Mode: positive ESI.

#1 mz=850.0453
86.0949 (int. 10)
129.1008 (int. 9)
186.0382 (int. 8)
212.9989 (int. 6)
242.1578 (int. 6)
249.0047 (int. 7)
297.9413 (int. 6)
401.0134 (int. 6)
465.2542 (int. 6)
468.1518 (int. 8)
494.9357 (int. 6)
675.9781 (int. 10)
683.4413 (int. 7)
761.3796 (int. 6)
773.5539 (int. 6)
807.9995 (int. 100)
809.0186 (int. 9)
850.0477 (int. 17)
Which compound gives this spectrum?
Neutral losses: C3H6 to 807.9995. RT 5.7 min.

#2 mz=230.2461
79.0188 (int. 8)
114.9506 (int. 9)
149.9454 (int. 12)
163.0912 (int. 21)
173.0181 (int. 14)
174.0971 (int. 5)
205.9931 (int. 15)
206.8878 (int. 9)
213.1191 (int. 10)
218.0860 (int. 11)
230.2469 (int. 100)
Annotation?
Ion formula probably C14H32NO+. A better scan would help confirm this. RT 6.8 min.

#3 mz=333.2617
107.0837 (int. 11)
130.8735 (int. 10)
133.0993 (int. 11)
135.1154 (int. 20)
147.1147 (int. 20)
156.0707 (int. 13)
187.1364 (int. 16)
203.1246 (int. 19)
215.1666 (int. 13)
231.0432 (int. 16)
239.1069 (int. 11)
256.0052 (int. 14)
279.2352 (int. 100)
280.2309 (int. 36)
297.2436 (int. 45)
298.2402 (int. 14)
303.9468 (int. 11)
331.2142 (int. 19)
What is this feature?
Ion formula probably C18H37O5+. A better scan would help confirm this. Some main peaks are unassigned, so the spectrum may be mixed. RT 6.9 min.

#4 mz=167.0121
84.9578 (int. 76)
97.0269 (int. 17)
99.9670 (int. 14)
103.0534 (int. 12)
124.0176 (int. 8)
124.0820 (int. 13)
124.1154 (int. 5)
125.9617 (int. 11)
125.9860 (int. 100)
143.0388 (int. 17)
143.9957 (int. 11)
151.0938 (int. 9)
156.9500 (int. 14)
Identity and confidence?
Probably not a sample metabolite as such: calcium adduct ion, CaC5H7N2O2+. RT 7.1 min.

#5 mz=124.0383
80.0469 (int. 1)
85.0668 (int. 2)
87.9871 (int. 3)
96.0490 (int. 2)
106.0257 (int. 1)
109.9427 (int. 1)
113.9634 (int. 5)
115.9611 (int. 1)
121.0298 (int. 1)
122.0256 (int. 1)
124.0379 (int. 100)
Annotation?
Ion formula probably C6H6NO2+. A better scan would help confirm this. RT 7.2 min.

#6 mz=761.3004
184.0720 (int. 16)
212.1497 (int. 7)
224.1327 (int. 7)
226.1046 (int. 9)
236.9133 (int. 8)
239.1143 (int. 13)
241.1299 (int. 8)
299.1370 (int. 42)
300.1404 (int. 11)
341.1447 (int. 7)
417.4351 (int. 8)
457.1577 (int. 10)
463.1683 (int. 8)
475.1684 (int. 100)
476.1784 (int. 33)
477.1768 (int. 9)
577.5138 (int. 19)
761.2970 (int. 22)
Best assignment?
Ion formula probably C39H45N4O12+. RT 7.2 min.
Annotated peaks: 184.0720 C7H10N3O3+; 299.1370 C17H19N2O3+; 476.1784 C26H26N3O6+; 761.2970 precursor
Candidates for C39H44N4O12 [M+H]+, with the chance of each: Bilirubin glucuronide, C=CC1=C(C)C(=Cc2[nH]c(Cc3[nH]c(C=C4NC(=O)C(C)=C4C=C)c(C)c3CCC(=O)O)c(CCC(=O)OC3OC(C(=O)O)C(O)C(O)C3O)c2C)NC1=O (20%); C=CC1=C(C)C(=CC2=NC(Cc3[nH]c(C=C4NC(=O)C(C)=C4C=C)c(C)c3CCC(=O)OC3OC(C(=O)O)C(O)C(O)C3O)C(CCC(=O)O)=C2C)NC1=O (8%); mono(glucosyluronic acid)bilirubin, C=CC1=C(C)C(=Cc2[nH]c(Cc3[nH]c(C=C4NC(=O)C(C)=C4C=C)c(C)c3CCC(=O)OC3OC(C(=O)O)C(O)C(O)C3O)c(CCC(=O)O)c2C)NC1=O (7%); C=CC1=C(C)C(=Cc2[nH]c(Cc3[nH]c(C=C4NC(=O)C(C)=C4C=C)c(C)c3CCC(=O)O)c(CCC(=O)OC3C(O)OC(C(=O)O)C(O)C3O)c2C)NC1=O (4%); none of these (61%)

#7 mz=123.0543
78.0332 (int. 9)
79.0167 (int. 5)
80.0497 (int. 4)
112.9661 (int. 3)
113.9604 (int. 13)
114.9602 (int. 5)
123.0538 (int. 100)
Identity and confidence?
The ion is C6H7N2O+. A better scan would help confirm this. RT 7.3 min.

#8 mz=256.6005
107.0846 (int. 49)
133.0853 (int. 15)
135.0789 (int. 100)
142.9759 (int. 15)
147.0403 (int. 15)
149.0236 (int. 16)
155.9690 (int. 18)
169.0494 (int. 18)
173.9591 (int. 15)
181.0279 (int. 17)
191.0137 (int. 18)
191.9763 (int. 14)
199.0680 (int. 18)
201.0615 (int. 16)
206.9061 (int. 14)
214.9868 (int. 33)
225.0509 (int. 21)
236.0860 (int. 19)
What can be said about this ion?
No annotation. RT 7.5 min.

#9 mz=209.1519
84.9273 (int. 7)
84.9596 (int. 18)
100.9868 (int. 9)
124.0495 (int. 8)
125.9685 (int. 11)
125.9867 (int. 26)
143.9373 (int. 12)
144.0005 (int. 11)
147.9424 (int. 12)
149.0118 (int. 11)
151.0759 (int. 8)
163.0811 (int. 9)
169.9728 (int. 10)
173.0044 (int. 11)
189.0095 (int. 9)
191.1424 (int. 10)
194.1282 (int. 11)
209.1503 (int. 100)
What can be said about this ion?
Unassigned. RT 7.6 min.

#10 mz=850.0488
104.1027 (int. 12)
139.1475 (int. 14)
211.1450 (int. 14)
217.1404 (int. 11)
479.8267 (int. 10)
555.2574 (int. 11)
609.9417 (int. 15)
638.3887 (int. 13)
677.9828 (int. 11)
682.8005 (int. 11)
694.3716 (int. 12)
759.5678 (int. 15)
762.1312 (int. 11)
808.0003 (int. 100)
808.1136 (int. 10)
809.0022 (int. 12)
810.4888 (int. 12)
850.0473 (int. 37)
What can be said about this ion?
Neutral losses: C3H6 to 808.0003. RT 7.6 min.

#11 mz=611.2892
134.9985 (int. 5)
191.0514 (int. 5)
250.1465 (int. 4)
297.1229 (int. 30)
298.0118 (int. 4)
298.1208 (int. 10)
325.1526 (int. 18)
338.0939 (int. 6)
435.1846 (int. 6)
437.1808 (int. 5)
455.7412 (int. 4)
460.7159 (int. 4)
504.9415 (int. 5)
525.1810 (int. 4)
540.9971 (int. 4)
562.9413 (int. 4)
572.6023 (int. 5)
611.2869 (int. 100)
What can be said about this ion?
Ion formula probably C35H39N4O6+. A better scan would help confirm this. RT 7.9 min.
Annotated peaks: 250.1465 C17H18N2+•; 297.1229 C17H17N2O3+; 298.1208 C21H16NO+; 325.1526 C19H21N2O3+; 338.0939 C23H14O3+•; 435.1846 C32H23N2+; 437.1808 C23H25N4O5+; 611.2869 precursor

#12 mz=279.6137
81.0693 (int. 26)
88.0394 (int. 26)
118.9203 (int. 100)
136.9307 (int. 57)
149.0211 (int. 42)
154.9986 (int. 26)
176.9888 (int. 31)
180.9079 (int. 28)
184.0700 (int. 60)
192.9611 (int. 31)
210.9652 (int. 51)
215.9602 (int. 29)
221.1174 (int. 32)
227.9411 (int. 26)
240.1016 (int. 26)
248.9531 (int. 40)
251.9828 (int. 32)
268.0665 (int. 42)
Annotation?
Not annotated. RT 8.1 min.

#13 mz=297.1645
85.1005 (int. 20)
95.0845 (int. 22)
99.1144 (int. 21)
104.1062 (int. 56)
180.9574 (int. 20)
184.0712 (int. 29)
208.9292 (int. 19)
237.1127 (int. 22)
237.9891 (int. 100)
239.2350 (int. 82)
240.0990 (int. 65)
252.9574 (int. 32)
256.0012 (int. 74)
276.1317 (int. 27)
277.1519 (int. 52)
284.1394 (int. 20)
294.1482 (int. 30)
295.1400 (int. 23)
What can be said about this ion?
No annotation. RT 8.4 min.

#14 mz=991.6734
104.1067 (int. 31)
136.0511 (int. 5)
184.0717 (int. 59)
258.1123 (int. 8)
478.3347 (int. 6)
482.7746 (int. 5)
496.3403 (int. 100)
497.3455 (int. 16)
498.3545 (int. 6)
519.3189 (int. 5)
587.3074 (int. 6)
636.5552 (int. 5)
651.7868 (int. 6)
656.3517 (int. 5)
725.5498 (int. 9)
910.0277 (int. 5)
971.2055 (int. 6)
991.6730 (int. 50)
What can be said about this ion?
Likely the lipid LPC 16:0 (C24H50NO7P, [2M+H]+). Another ion of the same compound would help confirm this. RT 8.5 min.
Annotated peaks: 104.1067 C5H14NO+; 184.0717 C5H15NO4P+; 258.1123 C15H16NO3+; 656.3517 C26H60NO13P2+; 725.5498 C37H77N2O11+; 991.6730 precursor

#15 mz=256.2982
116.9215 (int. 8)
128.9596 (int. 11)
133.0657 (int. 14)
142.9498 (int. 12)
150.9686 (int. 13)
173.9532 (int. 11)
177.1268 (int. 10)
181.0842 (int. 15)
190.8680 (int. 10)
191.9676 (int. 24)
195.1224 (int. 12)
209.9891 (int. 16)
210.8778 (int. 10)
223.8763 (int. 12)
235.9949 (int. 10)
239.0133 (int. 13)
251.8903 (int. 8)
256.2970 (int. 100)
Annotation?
Ion formula probably C17H38N+. A better scan would help confirm this. Some main peaks are unassigned, so the spectrum may be mixed. RT 9.0 min.

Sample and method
Organism: Mus musculus
Mass spectrometer: maXis
This injection: health: autism spectrum disorder model
Data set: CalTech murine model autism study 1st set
